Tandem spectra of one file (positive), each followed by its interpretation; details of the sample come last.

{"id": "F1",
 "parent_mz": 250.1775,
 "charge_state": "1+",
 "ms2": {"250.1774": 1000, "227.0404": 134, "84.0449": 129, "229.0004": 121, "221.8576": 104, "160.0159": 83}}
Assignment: Composition C13H25NNaO2+; not identified further. Another ion of the same compound would help confirm this. Observed at 244 s.

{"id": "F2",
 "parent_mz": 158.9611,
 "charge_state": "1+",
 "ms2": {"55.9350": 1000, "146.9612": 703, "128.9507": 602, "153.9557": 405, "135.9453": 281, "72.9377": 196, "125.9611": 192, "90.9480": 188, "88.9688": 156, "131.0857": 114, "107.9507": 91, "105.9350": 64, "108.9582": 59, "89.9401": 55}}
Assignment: Likely inorganic or metal-containing ion. Confidence 0.80. Observed at 246 s.

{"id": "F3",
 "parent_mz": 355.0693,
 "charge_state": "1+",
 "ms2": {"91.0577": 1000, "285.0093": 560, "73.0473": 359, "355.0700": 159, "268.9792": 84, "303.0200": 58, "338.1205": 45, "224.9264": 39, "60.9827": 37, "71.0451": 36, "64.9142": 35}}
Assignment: Likely siloxane background ion. Confidence 0.95. Observed at 248 s.

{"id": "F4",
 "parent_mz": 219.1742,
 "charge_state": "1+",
 "ms2": {"219.1740": [1000, "C15H23O+ precursor"], "203.1432": [257, "C14H19O+"], "141.0002": 203, "95.0493": [187, "C6H7O+"], "53.0392": [91, "C4H5+"], "105.0452": 45, "119.0853": [37, "C9H11+"], "121.1012": [31, "C9H13+"], "57.0707": [30, "C4H9+"], "107.0223": 24, "82.9457": 24, "201.1641": [24, "C15H21+"], "81.0339": [22, "C5H5O+"], "97.1078": 21}}
Assignment: Likely formula C15H22O ([M+H]+, ion C15H23O+). Confidence 0.86. Observed at 251 s.

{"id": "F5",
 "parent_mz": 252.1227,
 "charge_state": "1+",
 "ms2": {"196.0603": [1000, "C9H10NO4+"], "224.0916": [752, "C11H14NO4+"], "252.1226": [572, "C13H18NO4+ precursor"], "178.0501": 34, "224.1169": 32, "210.0751": 31, "196.0307": 20, "231.0963": 13, "212.1698": 13, "136.0603": 11}}
Assignment: [M+H]+ of C13H17NO4, probably CCOC(=O)c1cc(C(=O)OCC)c(C)nc1C. Likely class: Pyridines and derivatives. Confidence 0.73. Observed at 253 s.
Chance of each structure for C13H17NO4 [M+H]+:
CCOC(=O)c1cc(C(=O)OCC)c(C)nc1C (0.73)
diethyl 2-ethylpyridine-3,5-dicarboxylate, CCOC(=O)c1cnc(CC)c(C(=O)OCC)c1 (0.08)
something else (0.19)

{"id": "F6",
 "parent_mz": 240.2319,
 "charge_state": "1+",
 "ms2": {"240.2317": [1000, "C15H30NO+ precursor"], "183.9883": 136, "165.9778": 112, "57.0705": [84, "C4H9+"], "183.1745": [65, "C12H23O+"], "71.0859": [43, "C5H11+"], "85.1014": [42, "C6H13+"], "95.0855": [41, "C7H11+"], "109.1010": [41, "C8H13+"], "58.0656": [33, "C3H8N+"], "83.0859": [22, "C6H11+"], "158.1546": [16, "C9H20NO+"], "97.1014": [15, "C7H13+"], "69.0705": [14, "C5H9+"]}}
Assignment: Best ion formula, uncertain: C15H30NO+. Confidence 0.76. Observed at 255 s.

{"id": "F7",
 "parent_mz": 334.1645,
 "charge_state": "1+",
 "ms2": {"288.1227": [1000, "C16H18NO4+"], "274.1435": [396, "C16H20NO3+"], "228.1020": [312, "C14H14NO2+"], "212.1075": [245, "C14H14NO+"], "200.1065": [210, "C13H14NO+"], "334.1648": [152, "C18H24NO5+ precursor"], "229.1093": [116, "C14H15NO2+•"], "260.1274": 103, "302.1374": 82, "274.1114": 70, "246.1109": 63, "306.1700": [61, "C17H24NO4+"], "188.1057": 57, "227.8445": 56}}
Assignment: Likely formula C18H23NO5 ([M+H]+, ion C18H24NO5+). Confidence 0.84. Observed at 259 s.

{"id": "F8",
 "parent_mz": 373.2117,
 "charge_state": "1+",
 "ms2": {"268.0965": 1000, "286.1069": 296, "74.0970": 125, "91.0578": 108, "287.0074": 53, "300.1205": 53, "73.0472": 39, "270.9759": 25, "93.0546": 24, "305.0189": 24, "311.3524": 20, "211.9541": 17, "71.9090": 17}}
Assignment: Ranked ion formulas (unconfirmed): C21H29N2O4+ (28% of fragment height). Small ions: 74.0970 C4H12N+. Observed at 260 s.

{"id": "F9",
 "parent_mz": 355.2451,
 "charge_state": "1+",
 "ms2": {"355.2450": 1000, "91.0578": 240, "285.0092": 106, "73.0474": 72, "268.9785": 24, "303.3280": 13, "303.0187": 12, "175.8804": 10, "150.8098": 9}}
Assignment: Likely siloxane background ion. Confidence 0.95. Observed at 270 s.

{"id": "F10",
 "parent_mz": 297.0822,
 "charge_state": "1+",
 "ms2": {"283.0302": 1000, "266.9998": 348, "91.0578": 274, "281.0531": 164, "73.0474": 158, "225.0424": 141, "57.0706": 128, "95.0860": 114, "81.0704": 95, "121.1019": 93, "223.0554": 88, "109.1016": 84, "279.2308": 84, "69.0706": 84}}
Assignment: Small ions: 95.0860 C7H11+, 81.0704 C6H9+. Observed at 273 s.

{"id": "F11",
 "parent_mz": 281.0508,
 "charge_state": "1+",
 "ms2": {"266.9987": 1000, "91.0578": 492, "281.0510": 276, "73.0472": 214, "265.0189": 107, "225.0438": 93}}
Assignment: Likely siloxane background ion. Confidence 0.95. Observed at 274 s.

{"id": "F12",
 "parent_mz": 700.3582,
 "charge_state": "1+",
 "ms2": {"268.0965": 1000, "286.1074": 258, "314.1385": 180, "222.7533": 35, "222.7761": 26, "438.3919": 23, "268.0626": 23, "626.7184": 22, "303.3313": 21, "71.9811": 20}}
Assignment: Ranked ion formulas (unconfirmed): C36H56NNaO9P+ (74% of fragment height). Observed at 285 s.

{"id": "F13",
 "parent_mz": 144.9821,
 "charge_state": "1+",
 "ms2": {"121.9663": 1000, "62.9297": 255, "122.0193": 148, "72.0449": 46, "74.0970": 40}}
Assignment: Likely inorganic or metal-containing ion. Confidence 0.80. Observed at 290 s.

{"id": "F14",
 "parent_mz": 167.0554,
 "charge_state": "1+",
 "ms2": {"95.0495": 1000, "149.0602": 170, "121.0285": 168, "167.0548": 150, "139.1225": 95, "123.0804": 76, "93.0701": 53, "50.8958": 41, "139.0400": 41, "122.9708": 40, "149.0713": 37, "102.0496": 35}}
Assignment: Not annotated. Observed at 293 s.

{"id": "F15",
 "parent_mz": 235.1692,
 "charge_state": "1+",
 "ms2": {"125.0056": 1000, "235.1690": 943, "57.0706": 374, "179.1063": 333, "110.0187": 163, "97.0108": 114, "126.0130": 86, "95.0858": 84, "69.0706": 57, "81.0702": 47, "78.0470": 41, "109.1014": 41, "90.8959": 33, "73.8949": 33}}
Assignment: Best ion formula, uncertain: C15H23O2+. Observed at 294 s.

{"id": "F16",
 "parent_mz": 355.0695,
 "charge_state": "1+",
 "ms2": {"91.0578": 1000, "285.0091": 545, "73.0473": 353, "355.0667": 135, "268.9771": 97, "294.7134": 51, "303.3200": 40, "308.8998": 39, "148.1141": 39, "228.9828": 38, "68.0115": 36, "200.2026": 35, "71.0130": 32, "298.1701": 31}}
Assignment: Likely siloxane background ion. Confidence 0.95. Observed at 300 s.

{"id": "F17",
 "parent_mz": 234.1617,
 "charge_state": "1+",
 "ms2": {"83.0860": [1000, "C6H11+"], "234.1614": [910, "C12H25ClNO+ precursor"], "97.1015": [493, "C7H13+"], "163.1481": 484, "69.0705": [419, "C5H9+"], "55.0549": [374, "C4H7+"], "57.0705": [316, "C4H9+"], "100.0761": [248, "C5H10NO+"], "114.0916": [240, "C6H12NO+"], "198.1847": [236, "C12H24NO+"], "81.0703": [220, "C6H9+"], "97.0650": [218, "C6H9O+"], "107.0855": [214, "C8H11+"], "181.1586": 209}}
Assignment: Best ion formula, uncertain: C12H25ClNO+. Confidence 0.54. Observed at 304 s.
Chance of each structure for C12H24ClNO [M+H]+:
12-chlorododecanamide, NC(=O)CCCCCCCCCCCCl (0.37)
something else (0.63)

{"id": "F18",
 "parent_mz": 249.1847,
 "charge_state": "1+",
 "ms2": {"249.1846": [1000, "C16H25O2+ precursor"], "179.1430": [486, "C12H19O+"], "121.1011": [271, "C9H13+"], "226.0435": 181, "71.0496": [174, "C4H7O+"], "135.1173": [99, "C10H15+"], "231.1743": [95, "C16H23O+"], "161.0969": [68, "C11H13O+"], "151.1106": 60, "149.0969": [49, "C10H13O+"], "163.1114": [46, "C11H15O+"], "117.0406": 44}}
Assignment: Likely formula C16H24O2 ([M+H]+, ion C16H25O2+). Confidence 0.84. Observed at 305 s.

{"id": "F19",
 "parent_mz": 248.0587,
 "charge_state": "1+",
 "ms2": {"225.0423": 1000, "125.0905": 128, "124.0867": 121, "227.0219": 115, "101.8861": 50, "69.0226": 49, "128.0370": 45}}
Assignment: Likely siloxane background ion. Confidence 0.95. Observed at 311 s.

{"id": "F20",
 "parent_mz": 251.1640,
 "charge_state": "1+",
 "ms2": {"251.1639": [1000, "C15H23O3+ precursor"], "57.0705": [293, "C4H9+"], "167.1062": [213, "C10H15O2+"], "191.1430": [172, "C13H19O+"], "121.1008": [78, "C9H13+"], "95.0858": [64, "C7H11+"], "107.0859": [55, "C8H11+"], "119.0853": [53, "C9H11+"]}}
Assignment: Likely formula C15H22O3 ([M+H]+, ion C15H23O3+). Confidence 0.81. Observed at 316 s.
Chance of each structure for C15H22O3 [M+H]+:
CC1=CC(C)(C)C(C=O)=CC1OC(=O)CC(C)C (0.14)
COCC1=CC=C(OC(=O)C(C)(C)C)C(C)=CC1 (0.04)
something else (0.82)

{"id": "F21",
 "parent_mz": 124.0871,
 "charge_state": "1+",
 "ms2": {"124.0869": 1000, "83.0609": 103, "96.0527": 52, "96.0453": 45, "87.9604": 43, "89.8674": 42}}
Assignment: Best ion formula, uncertain: C6H10N3+. Observed at 316 s.

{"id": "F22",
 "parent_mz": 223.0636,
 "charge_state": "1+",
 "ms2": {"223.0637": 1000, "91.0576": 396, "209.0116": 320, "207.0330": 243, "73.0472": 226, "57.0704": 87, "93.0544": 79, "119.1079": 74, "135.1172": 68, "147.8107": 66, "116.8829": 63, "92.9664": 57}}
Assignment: Likely siloxane background ion. Confidence 0.95. Observed at 316 s.

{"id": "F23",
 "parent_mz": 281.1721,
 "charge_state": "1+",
 "ms2": {"266.9985": 1000, "95.0860": [581, "C7H11+"], "81.0704": [538, "C6H9+"], "91.0583": 535, "69.0705": [506, "C5H9+"], "57.0706": [436, "C4H9+"], "71.0860": [435, "C5H11+"], "109.1013": [361, "C8H13+"], "73.0473": 352, "83.0859": [327, "C6H11+"], "55.0549": [295, "C4H7+"], "67.0548": [285, "C5H7+"], "281.1713": [272, "C14H26NaO4+ precursor"], "265.0203": 222}}
Assignment: Best ion formula, uncertain: C14H26NaO4+. Confidence 0.51. Observed at 318 s.
Chance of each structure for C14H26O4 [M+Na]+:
Tetradecanedioic acid, O=C(O)CCCCCCCCCCCCC(=O)O (0.19)
something else (0.81)

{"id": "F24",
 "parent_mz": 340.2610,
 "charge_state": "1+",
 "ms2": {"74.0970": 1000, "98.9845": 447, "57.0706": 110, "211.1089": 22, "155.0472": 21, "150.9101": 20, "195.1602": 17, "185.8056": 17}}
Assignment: Ranked ion formulas (unconfirmed): C21H35NNaO+ (67% of fragment height). Small ions: 74.0970 C4H12N+. Observed at 323 s.

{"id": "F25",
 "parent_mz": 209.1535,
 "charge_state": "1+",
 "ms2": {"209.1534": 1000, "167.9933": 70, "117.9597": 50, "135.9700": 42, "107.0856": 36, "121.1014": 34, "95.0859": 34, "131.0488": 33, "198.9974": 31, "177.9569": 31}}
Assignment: Best ion formula, uncertain: C13H21O2+. This spectrum alone may not be enough to confirm it. Observed at 326 s.

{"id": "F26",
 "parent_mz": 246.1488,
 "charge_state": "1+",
 "ms2": {"246.1487": [1000, "C15H20NO2+ precursor"], "218.1173": [665, "C13H16NO2+"], "220.0263": 164, "190.0853": 93, "158.8703": 45}}
Assignment: Likely formula C15H19NO2 ([M+H]+, ion C15H20NO2+). Confidence 0.89. Observed at 326 s.

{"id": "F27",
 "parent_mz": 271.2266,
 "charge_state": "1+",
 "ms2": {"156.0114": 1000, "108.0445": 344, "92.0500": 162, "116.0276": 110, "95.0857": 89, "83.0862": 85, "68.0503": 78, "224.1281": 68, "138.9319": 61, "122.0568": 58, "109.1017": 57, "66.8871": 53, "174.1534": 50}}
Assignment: Composition C16H31O3+; not identified further. This scan alone may not settle the call. Much of the strong signal is not assigned to this ion. Observed at 330 s.

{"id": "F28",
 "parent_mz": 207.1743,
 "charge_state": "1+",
 "ms2": {"207.1742": [1000, "C14H23O+ precursor"], "115.9642": 300, "179.0606": 275, "137.0957": [190, "C9H13O+"], "133.9743": 179, "95.0857": [154, "C7H11+"], "109.1013": [151, "C8H13+"], "165.1132": 137, "119.0856": [114, "C9H11+"], "133.1008": [107, "C10H13+"], "81.0701": [105, "C6H9+"], "189.1635": [97, "C14H21+"], "57.0705": [78, "C4H9+"], "149.1326": [76, "C11H17+"]}}
Assignment: Composition C14H23O+; not identified further. Confidence 0.97. Observed at 330 s.

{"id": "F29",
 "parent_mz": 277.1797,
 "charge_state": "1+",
 "ms2": {"235.1691": [1000, "C15H23O2+"], "277.1797": [551, "C17H25O3+ precursor"], "57.0706": [185, "C4H9+"], "179.1059": [135, "C11H15O2+"], "219.1391": 36, "130.8432": 25}}
Assignment: Tentatively (2,6-ditert-butyl-4-formylphenyl) acetate, CC(=O)Oc1c(C(C)(C)C)cc(C=O)cc1C(C)(C)C or a related isomer (C17H24O3, [M+H]+). Confidence 0.51. Observed at 334 s.
Chance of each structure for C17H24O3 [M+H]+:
(2,6-ditert-butyl-4-formylphenyl) acetate, CC(=O)Oc1c(C(C)(C)C)cc(C=O)cc1C(C)(C)C (0.21)
(2,4-ditert-butyl-6-formylphenyl) acetate, CC(=O)Oc1c(C=O)cc(C(C)(C)C)cc1C(C)(C)C (0.05)
(3,6-ditert-butyl-2-formylphenyl) acetate, CC(=O)Oc1c(C(C)(C)C)ccc(C(C)(C)C)c1C=O (0.03)
CC(=O)OC=C1C=C(C(C)(C)C)C(=O)C(C(C)(C)C)=C1 (0.03)
something else (0.68)

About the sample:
Mass spectrometer: Q Exactive HF
Sample metadata: run type: pooled QC
Data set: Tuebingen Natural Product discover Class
